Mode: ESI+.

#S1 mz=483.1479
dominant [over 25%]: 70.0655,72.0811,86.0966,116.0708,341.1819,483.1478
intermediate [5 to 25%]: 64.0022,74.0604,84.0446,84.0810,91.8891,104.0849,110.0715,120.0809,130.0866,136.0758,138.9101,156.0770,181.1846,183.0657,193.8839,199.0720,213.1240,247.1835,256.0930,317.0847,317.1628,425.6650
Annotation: By mass alone: 156.0770 C6H10N3O2+, 136.0758 C8H10NO+, 130.0866 C6H12NO2+, 120.0809 C8H10N+, 116.0708 C5H10NO2+, 110.0715 C5H8N3+, 86.0966 C5H12N+, 84.0810 C5H10N+, 84.0446 C4H6NO+, 74.0604 C3H8NO+, 72.0811 C4H10N+, 70.0655 C4H8N+. Possible markers: 120.0809 (phenylalanine immonium), 86.0966 (leucine or isoleucine immonium), 84.0810 (lysine or pipecolate immonium). Formula: undetermined. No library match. Observed at 148 s.

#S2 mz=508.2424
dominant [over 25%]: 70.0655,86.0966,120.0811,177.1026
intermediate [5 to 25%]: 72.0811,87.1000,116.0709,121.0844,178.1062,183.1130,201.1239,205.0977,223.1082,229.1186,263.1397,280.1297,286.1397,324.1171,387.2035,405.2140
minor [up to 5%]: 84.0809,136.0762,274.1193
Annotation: By mass alone: 120.0811 C8H10N+, 116.0709 C5H10NO2+, 86.0966 C5H12N+, 72.0811 C4H10N+, 70.0655 C4H8N+. Possible markers: 120.0811 (phenylalanine immonium), 86.0966 (leucine or isoleucine immonium), 70.0655 (proline immonium). Ranked ion formulas (unconfirmed): C26H35N3NaO6+ (94% of fragment height). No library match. Observed at 148 s.

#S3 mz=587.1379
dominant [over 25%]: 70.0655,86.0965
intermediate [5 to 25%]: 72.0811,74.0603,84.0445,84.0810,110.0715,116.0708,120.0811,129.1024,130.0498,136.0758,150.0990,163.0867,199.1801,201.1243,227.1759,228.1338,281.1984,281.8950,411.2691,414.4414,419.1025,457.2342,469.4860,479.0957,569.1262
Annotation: By mass alone: 136.0758 C8H10NO+, 130.0498 C5H8NO3+, 129.1024 C6H13N2O+, 120.0811 C8H10N+, 116.0708 C5H10NO2+, 110.0715 C5H8N3+, 86.0965 C5H12N+, 84.0810 C5H10N+, 84.0445 C4H6NO+, 74.0603 C3H8NO+, 72.0811 C4H10N+, 70.0655 C4H8N+. Possible markers: 120.0811 (phenylalanine immonium), 86.0965 (leucine or isoleucine immonium), 70.0655 (proline immonium). Formula: undetermined. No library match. Observed at 156 s.

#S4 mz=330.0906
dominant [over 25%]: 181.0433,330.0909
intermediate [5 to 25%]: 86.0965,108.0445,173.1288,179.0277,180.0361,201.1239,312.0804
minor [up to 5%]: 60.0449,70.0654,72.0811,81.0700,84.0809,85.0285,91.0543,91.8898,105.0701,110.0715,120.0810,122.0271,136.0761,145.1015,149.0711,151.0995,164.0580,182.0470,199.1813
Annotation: C16H16N3O3S+; most likely C16H15N3O3S as [M+H]+. No structure assigned. Observed at 156 s.
Peak formulas, by exact mass: 330.0909 = C16H16N3O3S+ precursor; 312.0804 = C16H14N3O2S+ (loss of H2O); 181.0433 = C8H9N2OS+ (loss of C8H7NO2); 180.0361 = C8H8N2OS+•; 179.0277 = C8H7N2OS+ (loss of C8H9NO2); 164.0580 = C8H8N2O2+•; 149.0711 = C8H9N2O+ (loss of C8H7NO2S); 145.1015 = C11H13+ (loss of C5H3N3O3S); 136.0761 = C8H10NO+ (loss of C8H6N2O2S); 122.0271 = C3H8NO2S+; 120.0810 = C8H10N+; 110.0715 = C5H8N3+; 108.0445 = C6H6NO+; 105.0701 = C8H9+; 91.0543 = C7H7+; 85.0285 = C4H5O2+; 84.0809 = C5H10N+; 81.0700 = C6H9+; 72.0811 = C4H10N+; 70.0654 = C4H8N+; 60.0449 = C2H6NO+

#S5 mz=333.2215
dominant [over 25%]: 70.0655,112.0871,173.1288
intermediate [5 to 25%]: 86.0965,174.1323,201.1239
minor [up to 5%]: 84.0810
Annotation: C15H30N3O5+; most likely C15H29N3O5 as [M+H]+. No structure assigned. What was isolated is the M+1 isotope of that ion. Observed at 157 s.

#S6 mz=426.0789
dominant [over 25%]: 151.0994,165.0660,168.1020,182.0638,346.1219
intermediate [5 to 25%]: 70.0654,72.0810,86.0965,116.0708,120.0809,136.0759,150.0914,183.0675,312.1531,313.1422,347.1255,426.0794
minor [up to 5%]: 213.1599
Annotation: C17H20N3O6S2+; most likely C17H19N3O6S2 as [M+H]+. No structure assigned. Observed at 158 s.
Peak formulas, by exact mass: 426.0794 = C17H20N3O6S2+ precursor; 346.1219 = C17H20N3O3S+ (loss of SO3); 182.0638 = C9H12NOS+; 168.1020 = C9H14NO2+; 165.0660 = C8H9N2O2+; 151.0994 = C9H13NO+•; 150.0914 = C9H12NO+; 136.0759 = C8H10NO+; 120.0809 = C8H10N+; 116.0708 = C5H10NO2+; 86.0965 = C5H12N+; 72.0810 = C4H10N+; 70.0654 = C4H8N+

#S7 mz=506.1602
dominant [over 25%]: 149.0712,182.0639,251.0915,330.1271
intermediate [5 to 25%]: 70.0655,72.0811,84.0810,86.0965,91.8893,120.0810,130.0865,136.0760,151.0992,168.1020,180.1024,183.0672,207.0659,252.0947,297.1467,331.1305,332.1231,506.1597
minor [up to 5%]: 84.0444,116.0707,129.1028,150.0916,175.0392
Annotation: Losses from the precursor: C6H8O6 to 330.1271. By mass alone: 136.0760 C8H10NO+, 130.0865 C6H12NO2+, 120.0810 C8H10N+, 86.0965 C5H12N+, 84.0810 C5H10N+, 72.0811 C4H10N+, 70.0655 C4H8N+. Possible markers: 86.0965 (leucine or isoleucine immonium), 70.0655 (proline immonium). Formula: undetermined. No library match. Observed at 159 s.

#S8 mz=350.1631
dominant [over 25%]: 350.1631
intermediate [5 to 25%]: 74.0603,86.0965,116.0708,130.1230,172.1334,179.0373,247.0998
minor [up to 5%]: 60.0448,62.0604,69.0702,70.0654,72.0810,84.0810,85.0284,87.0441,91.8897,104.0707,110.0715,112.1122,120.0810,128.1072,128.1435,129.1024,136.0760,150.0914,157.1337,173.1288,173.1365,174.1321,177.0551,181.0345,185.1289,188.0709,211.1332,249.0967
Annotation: Tentatively CC(=O)N(CCO)CCCC(C)Nc1ccnc2cc(Cl)ccc12 or a related isomer (C18H24ClN3O2, [M+H]+). Likely class: Quinolines and derivatives. Observed at 160 s.
Candidates for C18H24ClN3O2 [M+H]+, with the chance of each: 33% CC(=O)N(CCO)CCCC(C)Nc1ccnc2cc(Cl)ccc12; 6% CC(=O)OCCNCCCC(C)Nc1ccnc2cc(Cl)ccc12 (in silico); 61% something else
Peak formulas, by exact mass: 350.1631 = C18H25ClN3O2+ precursor; 247.0998 = C14H16ClN2+ (loss of C4H9NO2); 188.0709 = C11H10NO2+ (loss of C7H15ClN2); 185.1289 = C9H17N2O2+ (loss of C9H8ClN); 179.0373 = C9H8ClN2+ (loss of C9H17NO2); 173.1288 = C8H17N2O2+ (loss of C10H8ClN); 172.1334 = C9H18NO2+ (loss of C9H7ClN2); 157.1337 = C8H17N2O+ (loss of C10H8ClNO); 150.0914 = C9H12NO+; 136.0760 = C8H10NO+; 130.1230 = C7H16NO+; 129.1024 = C6H13N2O+; 128.1435 = C8H18N+; 128.1072 = C7H14NO+; 120.0810 = C8H10N+; 116.0708 = C5H10NO2+; 112.1122 = C7H14N+; 110.0715 = C5H8N3+; 104.0707 = C4H10NO2+; 87.0441 = C4H7O2+; 86.0965 = C5H12N+; 85.0284 = C4H5O2+; 84.0810 = C5H10N+; 74.0603 = C3H8NO+; 72.0810 = C4H10N+; 70.0654 = C4H8N+; 69.0702 = C5H9+; 62.0604 = C2H8NO+; 60.0448 = C2H6NO+

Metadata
Source: Homo sapiens
MS platform: Q Exactive
Preparation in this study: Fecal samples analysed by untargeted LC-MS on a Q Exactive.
Material: feces
Clinical group: inflammatory bowel disease
Study: IBD Stool Samples Metabolomics
Keywords: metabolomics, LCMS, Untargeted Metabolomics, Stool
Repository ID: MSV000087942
